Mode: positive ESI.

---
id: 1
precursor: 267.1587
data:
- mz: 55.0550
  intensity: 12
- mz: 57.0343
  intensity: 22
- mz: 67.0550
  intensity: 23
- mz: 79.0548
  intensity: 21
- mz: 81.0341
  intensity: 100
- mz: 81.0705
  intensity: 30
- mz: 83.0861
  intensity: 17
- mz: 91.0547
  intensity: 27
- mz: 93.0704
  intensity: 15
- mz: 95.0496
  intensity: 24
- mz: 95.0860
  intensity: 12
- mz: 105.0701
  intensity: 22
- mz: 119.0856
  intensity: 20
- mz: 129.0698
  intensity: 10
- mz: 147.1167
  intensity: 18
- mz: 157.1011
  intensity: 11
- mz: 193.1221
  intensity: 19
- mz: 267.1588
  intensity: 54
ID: Ion C15H23O4+, likely [M+H]+ of C15H22O4; structure open. Collision energy 27.5.
Candidates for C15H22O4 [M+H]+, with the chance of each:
- O=C(CCCCCCCc1ccco1)OCC1CO1 (in silico) (14%)
- none of these (86%)
Fragment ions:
- 267.1588 precursor
- 193.1221 C12H17O2+ loss of C3H6O2
- 157.1011 C12H13+ loss of C3H10O4
- 147.1167 C11H15+ loss of C4H8O4
- 129.0698 C10H9+ loss of C5H14O4
- 119.0856 C9H11+ loss of C6H12O4
- 105.0701 C8H9+ loss of C7H14O4
- 95.0860 C7H11+ loss of C8H12O4
- 95.0496 C6H7O+ loss of C9H16O3
- 93.0704 C7H9+ loss of C8H14O4
- 91.0547 C7H7+ loss of C8H16O4
- 83.0861 C6H11+ loss of C9H12O4
- 81.0705 C6H9+ loss of C9H14O4
- 81.0341 C5H5O+ loss of C10H18O3
- 79.0548 C6H7+ loss of C9H16O4
- 67.0550 C5H7+
- 57.0343 C3H5O+
- 55.0550 C4H7+

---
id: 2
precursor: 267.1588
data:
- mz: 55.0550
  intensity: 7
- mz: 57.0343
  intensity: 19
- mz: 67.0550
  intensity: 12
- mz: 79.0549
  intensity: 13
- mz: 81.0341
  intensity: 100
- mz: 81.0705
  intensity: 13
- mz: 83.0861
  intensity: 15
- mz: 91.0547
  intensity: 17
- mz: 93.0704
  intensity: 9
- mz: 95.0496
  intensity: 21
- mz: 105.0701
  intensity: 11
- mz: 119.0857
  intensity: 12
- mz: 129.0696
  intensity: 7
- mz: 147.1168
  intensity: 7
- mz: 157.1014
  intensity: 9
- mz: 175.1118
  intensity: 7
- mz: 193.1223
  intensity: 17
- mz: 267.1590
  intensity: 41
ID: Ion C15H23O4+, likely [M+H]+ of C15H22O4; structure open. Collision energy 27.5.
Candidates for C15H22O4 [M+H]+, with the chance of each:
- O=C(CCCCCCCc1ccco1)OCC1CO1 (in silico) (14%)
- none of these (86%)
Fragment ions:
- 267.1590 precursor
- 193.1223 C12H17O2+ loss of C3H6O2
- 175.1118 C12H15O+ loss of C3H8O3
- 157.1014 C12H13+ loss of C3H10O4
- 147.1168 C11H15+ loss of C4H8O4
- 129.0696 C10H9+ loss of C5H14O4
- 119.0857 C9H11+ loss of C6H12O4
- 105.0701 C8H9+ loss of C7H14O4
- 95.0496 C6H7O+ loss of C9H16O3
- 93.0704 C7H9+ loss of C8H14O4
- 91.0547 C7H7+ loss of C8H16O4
- 83.0861 C6H11+ loss of C9H12O4
- 81.0705 C6H9+ loss of C9H14O4
- 81.0341 C5H5O+ loss of C10H18O3
- 79.0549 C6H7+ loss of C9H16O4
- 67.0550 C5H7+
- 57.0343 C3H5O+
- 55.0550 C4H7+

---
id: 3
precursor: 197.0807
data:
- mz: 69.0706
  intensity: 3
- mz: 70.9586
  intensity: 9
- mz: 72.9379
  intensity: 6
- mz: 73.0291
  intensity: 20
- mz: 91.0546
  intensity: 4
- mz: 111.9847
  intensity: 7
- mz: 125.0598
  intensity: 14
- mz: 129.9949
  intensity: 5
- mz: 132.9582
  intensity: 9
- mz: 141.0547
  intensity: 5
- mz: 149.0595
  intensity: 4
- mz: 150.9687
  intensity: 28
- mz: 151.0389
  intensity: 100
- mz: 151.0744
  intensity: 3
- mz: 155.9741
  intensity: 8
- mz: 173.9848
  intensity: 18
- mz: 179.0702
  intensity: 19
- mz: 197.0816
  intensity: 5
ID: Tentatively beta-Hydroxypropiovanillone, COc1cc(C(=O)CCO)ccc1O (C10H12O4, [M+H]+). Collision energy 27.5.
Candidates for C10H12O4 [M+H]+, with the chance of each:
- beta-Hydroxypropiovanillone, COc1cc(C(=O)CCO)ccc1O (62%)
- none of these (38%)
Fragment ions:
- 197.0816 precursor
- 179.0702 C10H11O3+ loss of H2O
- 151.0389 C8H7O3+ loss of C2H6O
- 141.0547 C7H9O3+ loss of C3H4O
- 125.0598 C7H9O2+ loss of C3H4O2
- 73.0291 C3H5O2+ loss of C7H8O2

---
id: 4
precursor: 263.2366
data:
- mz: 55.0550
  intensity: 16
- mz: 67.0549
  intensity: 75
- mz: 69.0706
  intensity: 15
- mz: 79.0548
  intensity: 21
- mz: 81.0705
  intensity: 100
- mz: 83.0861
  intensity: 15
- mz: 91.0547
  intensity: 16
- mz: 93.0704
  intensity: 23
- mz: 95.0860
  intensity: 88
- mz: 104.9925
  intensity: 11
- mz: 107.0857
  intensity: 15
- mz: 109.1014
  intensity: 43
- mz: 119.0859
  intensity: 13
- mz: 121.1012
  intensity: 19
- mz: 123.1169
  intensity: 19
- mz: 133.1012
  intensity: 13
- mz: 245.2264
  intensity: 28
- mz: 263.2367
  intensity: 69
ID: The ion is C18H31O+. Collision energy 27.5.
Fragment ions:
- 263.2367 precursor
- 245.2264 C18H29+ loss of H2O
- 133.1012 C10H13+ loss of C8H18O
- 123.1169 C9H15+ loss of C9H16O
- 121.1012 C9H13+ loss of C9H18O
- 119.0859 C9H11+ loss of C9H20O
- 109.1014 C8H13+ loss of C10H18O
- 107.0857 C8H11+ loss of C10H20O
- 95.0860 C7H11+ loss of C11H20O
- 93.0704 C7H9+ loss of C11H22O
- 91.0547 C7H7+ loss of C11H24O
- 83.0861 C6H11+ loss of C12H20O
- 81.0705 C6H9+ loss of C12H22O
- 79.0548 C6H7+ loss of C12H24O
- 69.0706 C5H9+ loss of C13H22O
- 67.0549 C5H7+ loss of C13H24O
- 55.0550 C4H7+

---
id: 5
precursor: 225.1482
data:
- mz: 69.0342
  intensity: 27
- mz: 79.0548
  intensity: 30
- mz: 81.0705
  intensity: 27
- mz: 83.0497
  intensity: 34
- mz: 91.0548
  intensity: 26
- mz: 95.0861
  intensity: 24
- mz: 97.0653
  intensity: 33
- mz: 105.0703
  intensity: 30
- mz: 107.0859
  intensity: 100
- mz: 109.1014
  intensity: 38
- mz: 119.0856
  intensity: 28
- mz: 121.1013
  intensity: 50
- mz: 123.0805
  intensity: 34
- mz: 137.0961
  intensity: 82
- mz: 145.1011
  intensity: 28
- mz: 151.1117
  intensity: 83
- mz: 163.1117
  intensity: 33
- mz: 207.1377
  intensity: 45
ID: Ion C13H21O3+, likely [M+H]+ of C13H20O3; structure open. Collision energy 27.5.
Fragment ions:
- 207.1377 C13H19O2+ loss of H2O
- 163.1117 C11H15O+ loss of C2H6O2
- 151.1117 C10H15O+ loss of C3H6O2
- 145.1011 C11H13+ loss of C2H8O3
- 137.0961 C9H13O+ loss of C4H8O2
- 123.0805 C8H11O+ loss of C5H10O2
- 121.1013 C9H13+ loss of C4H8O3
- 119.0856 C9H11+ loss of C4H10O3
- 109.1014 C8H13+ loss of C5H8O3
- 107.0859 C8H11+ loss of C5H10O3
- 105.0703 C8H9+ loss of C5H12O3
- 97.0653 C6H9O+ loss of C7H12O2
- 95.0861 C7H11+ loss of C6H10O3
- 91.0548 C7H7+ loss of C6H14O3
- 83.0497 C5H7O+ loss of C8H14O2
- 81.0705 C6H9+ loss of C7H12O3
- 79.0548 C6H7+ loss of C7H14O3
- 69.0342 C4H5O+ loss of C9H16O2

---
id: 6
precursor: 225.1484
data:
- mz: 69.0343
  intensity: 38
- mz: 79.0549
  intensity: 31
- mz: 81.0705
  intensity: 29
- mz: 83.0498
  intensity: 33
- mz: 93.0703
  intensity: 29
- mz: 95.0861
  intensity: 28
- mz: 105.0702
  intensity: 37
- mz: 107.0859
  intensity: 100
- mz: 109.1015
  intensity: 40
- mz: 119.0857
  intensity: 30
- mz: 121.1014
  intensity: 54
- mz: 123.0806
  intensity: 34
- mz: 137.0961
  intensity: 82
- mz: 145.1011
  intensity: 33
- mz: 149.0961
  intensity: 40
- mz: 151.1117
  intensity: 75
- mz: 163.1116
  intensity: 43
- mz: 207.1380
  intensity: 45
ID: Ion C13H21O3+, likely [M+H]+ of C13H20O3; structure open. Collision energy 27.5.
Fragment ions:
- 207.1380 C13H19O2+ loss of H2O
- 163.1116 C11H15O+ loss of C2H6O2
- 151.1117 C10H15O+ loss of C3H6O2
- 149.0961 C10H13O+ loss of C3H8O2
- 145.1011 C11H13+ loss of C2H8O3
- 137.0961 C9H13O+ loss of C4H8O2
- 123.0806 C8H11O+ loss of C5H10O2
- 121.1014 C9H13+ loss of C4H8O3
- 119.0857 C9H11+ loss of C4H10O3
- 109.1015 C8H13+ loss of C5H8O3
- 107.0859 C8H11+ loss of C5H10O3
- 105.0702 C8H9+ loss of C5H12O3
- 95.0861 C7H11+ loss of C6H10O3
- 93.0703 C7H9+ loss of C6H12O3
- 83.0498 C5H7O+ loss of C8H14O2
- 81.0705 C6H9+ loss of C7H12O3
- 79.0549 C6H7+ loss of C7H14O3
- 69.0343 C4H5O+ loss of C9H16O2

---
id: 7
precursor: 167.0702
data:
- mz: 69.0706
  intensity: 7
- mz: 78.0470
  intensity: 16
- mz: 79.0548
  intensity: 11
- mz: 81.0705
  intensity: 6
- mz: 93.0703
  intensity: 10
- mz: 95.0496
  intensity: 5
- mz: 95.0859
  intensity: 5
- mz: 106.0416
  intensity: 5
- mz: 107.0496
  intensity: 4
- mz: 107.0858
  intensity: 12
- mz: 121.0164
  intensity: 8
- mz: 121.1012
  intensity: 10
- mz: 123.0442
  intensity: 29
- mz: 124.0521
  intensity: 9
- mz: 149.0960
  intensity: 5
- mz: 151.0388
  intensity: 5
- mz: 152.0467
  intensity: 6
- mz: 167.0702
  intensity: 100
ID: Ion C9H11O3+, likely [M+H]+ of C9H10O3; structure open. Collision energy 27.5.
Candidates, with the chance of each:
- 3,4-Dimethoxybenzaldehyde, COc1ccc(C=O)cc1OC as [M+H]+ (8%)
- COc1cc(CO)cc(OC)c1O as [M+H-H2O]+ (5%)
- none of these (87%)
Fragment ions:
- 167.0702 precursor
- 152.0467 C8H8O3+•
- 151.0388 C8H7O3+ loss of CH4
- 124.0521 C7H8O2+•
- 123.0442 C7H7O2+ loss of C2H4O
- 107.0496 C7H7O+ loss of C2H4O2
- 106.0416 C7H6O+•
- 95.0859 C7H11+ loss of C2O3
- 95.0496 C6H7O+ loss of C3H4O2
- 93.0703 C7H9+ loss of C2H2O3
- 81.0705 C6H9+ loss of C3H2O3
- 79.0548 C6H7+ loss of C3H4O3
- 78.0470 C6H6+•
- 69.0706 C5H9+ loss of C4H2O3

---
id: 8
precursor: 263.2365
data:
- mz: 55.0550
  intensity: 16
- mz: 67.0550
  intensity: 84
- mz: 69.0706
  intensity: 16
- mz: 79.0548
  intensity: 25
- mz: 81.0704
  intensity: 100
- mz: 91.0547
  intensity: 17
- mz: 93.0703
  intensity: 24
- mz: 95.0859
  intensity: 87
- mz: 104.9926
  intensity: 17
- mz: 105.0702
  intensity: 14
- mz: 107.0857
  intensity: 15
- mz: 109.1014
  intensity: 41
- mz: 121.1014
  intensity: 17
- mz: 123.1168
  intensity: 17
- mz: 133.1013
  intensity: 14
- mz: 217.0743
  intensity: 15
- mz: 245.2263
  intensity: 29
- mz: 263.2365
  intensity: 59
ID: The ion is C18H31O+. Collision energy 27.5.
Fragment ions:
- 263.2365 precursor
- 245.2263 C18H29+ loss of H2O
- 133.1013 C10H13+ loss of C8H18O
- 123.1168 C9H15+ loss of C9H16O
- 121.1014 C9H13+ loss of C9H18O
- 109.1014 C8H13+ loss of C10H18O
- 107.0857 C8H11+ loss of C10H20O
- 105.0702 C8H9+ loss of C10H22O
- 95.0859 C7H11+ loss of C11H20O
- 93.0703 C7H9+ loss of C11H22O
- 91.0547 C7H7+ loss of C11H24O
- 81.0704 C6H9+ loss of C12H22O
- 79.0548 C6H7+ loss of C12H24O
- 69.0706 C5H9+ loss of C13H22O
- 67.0550 C5H7+ loss of C13H24O
- 55.0550 C4H7+

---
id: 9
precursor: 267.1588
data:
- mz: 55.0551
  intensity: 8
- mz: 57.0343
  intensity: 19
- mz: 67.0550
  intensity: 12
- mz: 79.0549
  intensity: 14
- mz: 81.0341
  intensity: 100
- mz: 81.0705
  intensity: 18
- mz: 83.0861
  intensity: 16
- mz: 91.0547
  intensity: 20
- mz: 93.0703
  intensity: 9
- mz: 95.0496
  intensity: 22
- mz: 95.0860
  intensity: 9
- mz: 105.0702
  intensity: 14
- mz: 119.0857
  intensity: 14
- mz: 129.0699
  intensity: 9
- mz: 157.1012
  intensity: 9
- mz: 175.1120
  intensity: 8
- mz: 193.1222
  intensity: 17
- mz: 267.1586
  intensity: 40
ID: Ion C15H23O4+, likely [M+H]+ of C15H22O4; structure open. Collision energy 27.5.
Candidates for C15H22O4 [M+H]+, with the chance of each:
- O=C(CCCCCCCc1ccco1)OCC1CO1 (in silico) (14%)
- none of these (86%)
Fragment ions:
- 267.1586 precursor
- 193.1222 C12H17O2+ loss of C3H6O2
- 175.1120 C12H15O+ loss of C3H8O3
- 157.1012 C12H13+ loss of C3H10O4
- 129.0699 C10H9+ loss of C5H14O4
- 119.0857 C9H11+ loss of C6H12O4
- 105.0702 C8H9+ loss of C7H14O4
- 95.0860 C7H11+ loss of C8H12O4
- 95.0496 C6H7O+ loss of C9H16O3
- 93.0703 C7H9+ loss of C8H14O4
- 91.0547 C7H7+ loss of C8H16O4
- 83.0861 C6H11+ loss of C9H12O4
- 81.0705 C6H9+ loss of C9H14O4
- 81.0341 C5H5O+ loss of C10H18O3
- 79.0549 C6H7+ loss of C9H16O4
- 67.0550 C5H7+
- 57.0343 C3H5O+
- 55.0551 C4H7+

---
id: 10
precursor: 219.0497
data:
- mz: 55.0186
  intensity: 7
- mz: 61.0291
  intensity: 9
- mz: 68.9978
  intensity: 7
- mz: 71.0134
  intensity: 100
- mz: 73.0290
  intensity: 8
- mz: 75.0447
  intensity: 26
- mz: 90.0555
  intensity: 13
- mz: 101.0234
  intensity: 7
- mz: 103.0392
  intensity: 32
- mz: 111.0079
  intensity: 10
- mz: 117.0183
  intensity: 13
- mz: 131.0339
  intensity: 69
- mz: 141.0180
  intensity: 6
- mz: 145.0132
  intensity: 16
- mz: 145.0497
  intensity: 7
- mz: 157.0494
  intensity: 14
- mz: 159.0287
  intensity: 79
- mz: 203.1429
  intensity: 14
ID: Ion C8H11O7+, likely [M+H]+ of C8H10O7; structure open. Collision energy 27.5.
Fragment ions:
- 159.0287 C6H7O5+ loss of C2H4O2
- 157.0494 C7H9O4+ loss of CH2O3
- 145.0497 C6H9O4+ loss of C2H2O3
- 145.0132 C5H5O5+ loss of C3H6O2
- 141.0180 C6H5O4+ loss of C2H6O3
- 131.0339 C5H7O4+ loss of C3H4O3
- 117.0183 C4H5O4+ loss of C4H6O3
- 111.0079 C5H3O3+ loss of C3H8O4
- 103.0392 C4H7O3+ loss of C4H4O4
- 101.0234 C4H5O3+ loss of C4H6O4
- 75.0447 C3H7O2+ loss of C5H4O5
- 73.0290 C3H5O2+ loss of C5H6O5
- 71.0134 C3H3O2+ loss of C5H8O5
- 68.9978 C3HO2+ loss of C5H10O5
- 61.0291 C2H5O2+ loss of C6H6O5
- 55.0186 C3H3O+ loss of C5H8O6

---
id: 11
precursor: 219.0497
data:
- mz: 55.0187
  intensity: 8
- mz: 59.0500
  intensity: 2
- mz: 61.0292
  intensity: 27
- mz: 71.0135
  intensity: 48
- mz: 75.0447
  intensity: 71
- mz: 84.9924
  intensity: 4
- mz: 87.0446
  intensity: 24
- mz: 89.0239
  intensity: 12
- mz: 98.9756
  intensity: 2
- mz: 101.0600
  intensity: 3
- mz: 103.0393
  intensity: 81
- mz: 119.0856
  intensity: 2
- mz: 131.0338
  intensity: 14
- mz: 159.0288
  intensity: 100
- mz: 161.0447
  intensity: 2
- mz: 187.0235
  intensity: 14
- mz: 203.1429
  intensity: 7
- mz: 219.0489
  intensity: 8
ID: Ion C8H11O7+, likely [M+H]+ of C8H10O7; structure open. Collision energy 27.5.
Fragment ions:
- 219.0489 precursor
- 187.0235 C7H7O6+ loss of CH4O
- 159.0288 C6H7O5+ loss of C2H4O2
- 131.0338 C5H7O4+ loss of C3H4O3
- 103.0393 C4H7O3+ loss of C4H4O4
- 89.0239 C3H5O3+ loss of C5H6O4
- 87.0446 C4H7O2+ loss of C4H4O5
- 75.0447 C3H7O2+ loss of C5H4O5
- 71.0135 C3H3O2+ loss of C5H8O5
- 61.0292 C2H5O2+ loss of C6H6O5
- 55.0187 C3H3O+ loss of C5H8O6

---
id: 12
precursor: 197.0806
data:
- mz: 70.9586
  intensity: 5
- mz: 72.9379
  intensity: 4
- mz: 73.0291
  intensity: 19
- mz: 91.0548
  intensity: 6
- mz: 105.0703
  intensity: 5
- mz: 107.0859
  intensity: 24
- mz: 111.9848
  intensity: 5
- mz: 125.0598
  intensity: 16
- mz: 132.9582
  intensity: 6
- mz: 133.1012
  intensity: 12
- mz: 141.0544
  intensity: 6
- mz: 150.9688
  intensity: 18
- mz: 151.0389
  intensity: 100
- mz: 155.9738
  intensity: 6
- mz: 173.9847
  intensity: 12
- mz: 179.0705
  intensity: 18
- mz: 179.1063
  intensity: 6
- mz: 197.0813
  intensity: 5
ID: Tentatively beta-Hydroxypropiovanillone, COc1cc(C(=O)CCO)ccc1O (C10H12O4, [M+H]+). Collision energy 27.5.
Candidates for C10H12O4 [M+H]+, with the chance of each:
- beta-Hydroxypropiovanillone, COc1cc(C(=O)CCO)ccc1O (60%)
- none of these (40%)
Fragment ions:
- 197.0813 precursor
- 179.0705 C10H11O3+ loss of H2O
- 151.0389 C8H7O3+ loss of C2H6O
- 141.0544 C7H9O3+ loss of C3H4O
- 125.0598 C7H9O2+ loss of C3H4O2
- 107.0859 C8H11+ loss of C2H2O4
- 105.0703 C8H9+ loss of C2H4O4
- 91.0548 C7H7+ loss of C3H6O4
- 73.0291 C3H5O2+ loss of C7H8O2

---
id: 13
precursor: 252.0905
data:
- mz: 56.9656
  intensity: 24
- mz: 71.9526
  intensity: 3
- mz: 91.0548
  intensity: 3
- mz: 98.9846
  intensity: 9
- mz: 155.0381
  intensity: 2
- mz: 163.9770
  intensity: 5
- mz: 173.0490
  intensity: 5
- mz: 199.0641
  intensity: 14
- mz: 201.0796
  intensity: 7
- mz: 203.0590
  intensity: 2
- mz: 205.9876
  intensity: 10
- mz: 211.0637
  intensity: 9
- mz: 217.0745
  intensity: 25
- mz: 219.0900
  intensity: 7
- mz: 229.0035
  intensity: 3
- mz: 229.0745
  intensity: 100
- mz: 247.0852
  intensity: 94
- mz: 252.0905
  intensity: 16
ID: Likely metal adduct ion. Collision energy 27.5.

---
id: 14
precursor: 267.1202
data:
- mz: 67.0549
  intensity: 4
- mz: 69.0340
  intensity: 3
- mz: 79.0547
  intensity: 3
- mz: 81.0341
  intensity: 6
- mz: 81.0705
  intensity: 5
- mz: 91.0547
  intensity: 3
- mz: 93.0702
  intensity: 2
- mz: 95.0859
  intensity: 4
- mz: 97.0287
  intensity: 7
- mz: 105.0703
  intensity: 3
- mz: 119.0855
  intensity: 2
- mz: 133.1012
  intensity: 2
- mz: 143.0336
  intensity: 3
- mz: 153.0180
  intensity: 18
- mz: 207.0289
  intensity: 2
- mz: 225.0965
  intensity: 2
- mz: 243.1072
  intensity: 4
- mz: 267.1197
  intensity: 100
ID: Best ion formula, uncertain: C12H20NaO5+. This spectrum alone may not be enough to confirm it. Collision energy 27.5.
Fragment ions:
- 267.1197 precursor
- 143.0336 C6H7O4+ loss of C6H13NaO
- 133.1012 C10H13+ loss of C2H7NaO5
- 119.0855 C9H11+ loss of C3H9NaO5
- 105.0703 C8H9+ loss of C4H11NaO5
- 97.0287 C5H5O2+ loss of C7H15NaO3
- 95.0859 C7H11+ loss of C5H9NaO5
- 93.0702 C7H9+ loss of C5H11NaO5
- 91.0547 C7H7+ loss of C5H13NaO5
- 81.0705 C6H9+ loss of C6H11NaO5
- 81.0341 C5H5O+ loss of C7H15NaO4
- 79.0547 C6H7+ loss of C6H13NaO5
- 69.0340 C4H5O+ loss of C8H15NaO4
- 67.0549 C5H7+

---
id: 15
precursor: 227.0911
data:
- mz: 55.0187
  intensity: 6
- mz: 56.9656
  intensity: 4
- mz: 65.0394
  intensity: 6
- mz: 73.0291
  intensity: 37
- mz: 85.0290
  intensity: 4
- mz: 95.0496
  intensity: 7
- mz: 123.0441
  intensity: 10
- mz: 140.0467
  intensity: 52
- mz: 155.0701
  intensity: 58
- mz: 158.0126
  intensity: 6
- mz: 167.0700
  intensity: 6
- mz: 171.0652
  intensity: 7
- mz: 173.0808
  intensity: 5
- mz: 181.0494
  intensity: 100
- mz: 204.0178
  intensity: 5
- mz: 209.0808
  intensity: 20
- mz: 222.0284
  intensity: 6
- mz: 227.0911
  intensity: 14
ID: Tentatively COc1cc(C(=O)CCO)cc(OC)c1O (C11H14O5, [M+H]+). Collision energy 27.5.
Candidates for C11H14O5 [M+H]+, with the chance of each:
- COc1cc(C(=O)CCO)cc(OC)c1O (67%)
- none of these (33%)
Fragment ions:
- 227.0911 precursor
- 209.0808 C11H13O4+ loss of H2O
- 181.0494 C9H9O4+ loss of C2H6O
- 173.0808 C8H13O4+ loss of C3H2O
- 171.0652 C8H11O4+ loss of C3H4O
- 167.0700 C9H11O3+ loss of C2H4O2
- 155.0701 C8H11O3+ loss of C3H4O2
- 140.0467 C7H8O3+•
- 123.0441 C7H7O2+ loss of C4H8O3
- 95.0496 C6H7O+ loss of C5H8O4
- 85.0290 C4H5O2+ loss of C7H10O3
- 73.0291 C3H5O2+ loss of C8H10O3
- 65.0394 C5H5+ loss of C6H10O5
- 55.0187 C3H3O+ loss of C8H12O4
